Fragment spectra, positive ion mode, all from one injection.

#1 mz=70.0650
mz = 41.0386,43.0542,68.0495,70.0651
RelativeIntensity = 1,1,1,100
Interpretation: Composition C4H8N+; not identified further. May be an in-source fragment. (p = 0.99). Eluted at 6.1 min. CE 50.
Annotated peaks: 70.0651: C4H8N+ precursor; 43.0542: C3H7+; 41.0386: C3H5+

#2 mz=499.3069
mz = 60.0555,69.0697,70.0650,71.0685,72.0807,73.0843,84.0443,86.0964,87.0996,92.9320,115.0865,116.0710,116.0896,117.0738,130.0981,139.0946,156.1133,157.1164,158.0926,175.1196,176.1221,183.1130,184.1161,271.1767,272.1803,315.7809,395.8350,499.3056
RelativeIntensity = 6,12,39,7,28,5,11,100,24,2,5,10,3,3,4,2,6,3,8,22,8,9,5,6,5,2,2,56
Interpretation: Composition C22H40N7O6+; not identified further. What was isolated is the M+1 isotope of that ion. (p = 0.90). Eluted at 6.1 min. CE 50.

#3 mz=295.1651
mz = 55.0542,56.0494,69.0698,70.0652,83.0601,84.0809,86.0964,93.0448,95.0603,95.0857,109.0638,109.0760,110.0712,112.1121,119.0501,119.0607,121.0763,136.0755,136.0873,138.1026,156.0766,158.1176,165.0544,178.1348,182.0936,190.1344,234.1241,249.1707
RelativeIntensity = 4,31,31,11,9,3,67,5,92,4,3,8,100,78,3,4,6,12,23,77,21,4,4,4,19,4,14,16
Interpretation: Composition C15H23N2O4+; not identified further. (p = 1.00) The spectrum may be mixed. Eluted at 6.1 min. CE 50.
Annotated peaks: 234.1241: C14H18O3+•; 182.0936: C10H14O3+•; 136.0873: C9H12O+•; 136.0755: C8H10NO+; 121.0763: C7H9N2+; 112.1121: C7H14N+; 109.0760: C6H9N2+; 95.0603: C5H7N2+; 93.0448: C5H5N2+; 86.0964: C5H12N+; 83.0601: C4H7N2+; 70.0652: C4H8N+; 69.0698: C5H9+; 56.0494: C3H6N+

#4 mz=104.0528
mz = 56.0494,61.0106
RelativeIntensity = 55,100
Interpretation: Composition C4H10NS+; not identified further. May be an in-source fragment. (p = 1.00). Eluted at 6.1 min. CE 50.
Annotated peaks: 61.0106: C2H5S+; 56.0494: C3H6N+

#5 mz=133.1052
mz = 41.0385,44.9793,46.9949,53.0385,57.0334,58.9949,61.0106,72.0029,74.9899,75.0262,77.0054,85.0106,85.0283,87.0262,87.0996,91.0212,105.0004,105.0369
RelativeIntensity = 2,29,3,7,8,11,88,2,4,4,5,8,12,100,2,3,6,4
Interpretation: Composition C6H14NO2+; not identified further. What was isolated is the M+1 isotope of that ion. The spectrum may be mixed. Eluted at 6.1 min. CE 50.

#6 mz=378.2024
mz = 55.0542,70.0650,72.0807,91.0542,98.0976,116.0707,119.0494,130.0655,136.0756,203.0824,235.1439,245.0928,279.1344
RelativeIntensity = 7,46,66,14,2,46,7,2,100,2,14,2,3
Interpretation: [M+H]+ of C19H27N3O5; a weak lead is Val-Tyr-Pro, CC(C)C(N)C(=O)NC(Cc1ccc(O)cc1)C(=O)N1CCCC1C(=O)O or something close to it. (p = 0.52). Eluted at 6.1 min. CE 50.
Chance of each structure for C19H27N3O5 [M+H]+: Val-Tyr-Pro, CC(C)C(N)C(=O)NC(Cc1ccc(O)cc1)C(=O)N1CCCC1C(=O)O (0.52); Tyr-Val-Pro, CC(C)C(NC(=O)C(N)Cc1ccc(O)cc1)C(=O)N1CCCC1C(=O)O (0.05); none of these (0.43)
Annotated peaks: 235.1439: C13H19N2O2+; 136.0756: C8H10NO+; 119.0494: C8H7O+; 116.0707: C5H10NO2+; 91.0542: C7H7+; 72.0807: C4H10N+; 70.0650: C4H8N+; 55.0542: C4H7+

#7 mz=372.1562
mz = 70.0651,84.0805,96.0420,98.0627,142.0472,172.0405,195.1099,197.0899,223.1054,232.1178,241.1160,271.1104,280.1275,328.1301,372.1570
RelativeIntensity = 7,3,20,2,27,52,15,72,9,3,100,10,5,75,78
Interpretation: [M+Na]+ of C14H27N3O5S; a weak lead is Thr-Val-Met, CSCCC(NC(=O)C(NC(=O)C(N)C(C)O)C(C)C)C(=O)O or something close to it. (p = 0.59). Eluted at 6.1 min. CE 50.
Chance of each structure for C14H27N3O5S [M+Na]+: Thr-Val-Met, CSCCC(NC(=O)C(NC(=O)C(N)C(C)O)C(C)C)C(=O)O (0.59); none of these (0.41)
Annotated peaks: 372.1570: C14H27N3NaO5S+ precursor; 328.1301: C12H23N3NaO4S+; 280.1275: C11H19N3NaO4+; 271.1104: C12H19N2O3S+; 241.1160: C9H18N2NaO4+; 223.1054: C9H16N2NaO3+; 197.0899: C7H14N2NaO3+; 195.1099: C8H16N2NaO2+; 172.0405: C5H11NNaO2S+; 142.0472: C4H9NNaO3+; 96.0420: C3H7NNaO+; 70.0651: C4H8N+

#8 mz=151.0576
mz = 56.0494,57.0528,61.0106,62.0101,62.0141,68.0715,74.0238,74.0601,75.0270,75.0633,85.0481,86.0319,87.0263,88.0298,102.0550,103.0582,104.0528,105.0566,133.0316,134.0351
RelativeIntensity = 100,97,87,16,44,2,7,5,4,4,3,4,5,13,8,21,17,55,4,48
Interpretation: Small ions: 74.0601 C3H8NO+, 74.0238 C2H4NO2+, 56.0494 C3H6N+. The spectrum may be mixed. Eluted at 6.1 min. CE 50.

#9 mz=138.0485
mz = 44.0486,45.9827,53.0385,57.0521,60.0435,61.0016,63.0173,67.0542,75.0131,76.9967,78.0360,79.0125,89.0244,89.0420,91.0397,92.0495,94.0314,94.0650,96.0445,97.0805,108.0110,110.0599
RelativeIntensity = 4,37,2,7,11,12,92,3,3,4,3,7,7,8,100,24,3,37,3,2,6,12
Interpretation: Losses from the precursor: C2H5NO2 to 63.0173. The spectrum may be mixed. Eluted at 6.1 min. CE 50.

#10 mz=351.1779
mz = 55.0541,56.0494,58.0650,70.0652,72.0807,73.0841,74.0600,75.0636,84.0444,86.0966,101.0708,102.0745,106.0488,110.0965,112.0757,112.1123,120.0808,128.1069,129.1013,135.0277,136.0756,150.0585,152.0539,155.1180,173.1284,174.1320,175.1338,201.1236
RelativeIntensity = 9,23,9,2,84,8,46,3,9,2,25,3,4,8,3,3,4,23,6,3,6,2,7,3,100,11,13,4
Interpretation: [M+H]+ of C14H27N3O5S; a weak lead is Thr-Val-Met, CSCCC(NC(=O)C(NC(=O)C(N)C(C)O)C(C)C)C(=O)O or something close to it. What was isolated is the M+1 isotope of that ion. (p = 0.55). Eluted at 6.1 min. CE 50.

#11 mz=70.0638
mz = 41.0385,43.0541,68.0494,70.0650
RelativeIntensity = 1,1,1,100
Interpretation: Tentative composition C4H8N+. (p = 0.88). Eluted at 6.1 min. CE 50.
Annotated peaks: 70.0650: C4H8N+ precursor; 43.0541: C3H7+; 41.0385: C3H5+

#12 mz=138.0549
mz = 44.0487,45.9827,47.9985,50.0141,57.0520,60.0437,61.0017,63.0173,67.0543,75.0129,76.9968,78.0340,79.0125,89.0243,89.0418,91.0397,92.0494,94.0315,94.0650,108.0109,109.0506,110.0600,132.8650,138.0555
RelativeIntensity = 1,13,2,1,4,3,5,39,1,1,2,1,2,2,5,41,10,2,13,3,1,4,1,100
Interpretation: Composition C7H8NO2+; not identified further. Eluted at 6.1 min. CE 50.

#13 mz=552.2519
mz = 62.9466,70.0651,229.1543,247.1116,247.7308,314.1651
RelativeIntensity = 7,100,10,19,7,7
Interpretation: Small ions: 70.0651 C4H8N+. Tentative formulas, best first: C30H38N3O5S+ 0.24. Eluted at 6.1 min. CE 50.

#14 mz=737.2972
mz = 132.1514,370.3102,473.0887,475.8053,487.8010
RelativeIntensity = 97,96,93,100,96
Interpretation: Tentative composition C28H54KN6O10S2+. Another ion of the same compound would help confirm this. Much of the strong signal is not assigned to this ion. Eluted at 6.1 min. CE 50.

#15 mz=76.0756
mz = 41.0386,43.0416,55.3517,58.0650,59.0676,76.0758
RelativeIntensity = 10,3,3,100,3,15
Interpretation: [M+H]+ of C3H9NO, probably 1-Amino-2-propanol, CC(O)CN. (p = 0.71). Eluted at 6.1 min. CE 50.
Chance of each structure for C3H9NO [M+H]+: 1-Amino-2-propanol, CC(O)CN (0.71); Alaninol, CC(N)CO (0.03); none of these (0.26)
Annotated peaks: 76.0758: C3H10NO+ precursor; 58.0650: C3H8N+; 41.0386: C3H5+

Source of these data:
Species: Escherichia coli
Acquired on: Thermo Orbitrap Exploris 240
Material: culture supernatant
Time: 2 h
Dose: 4x MIC
Strain: clinical isolate
Title: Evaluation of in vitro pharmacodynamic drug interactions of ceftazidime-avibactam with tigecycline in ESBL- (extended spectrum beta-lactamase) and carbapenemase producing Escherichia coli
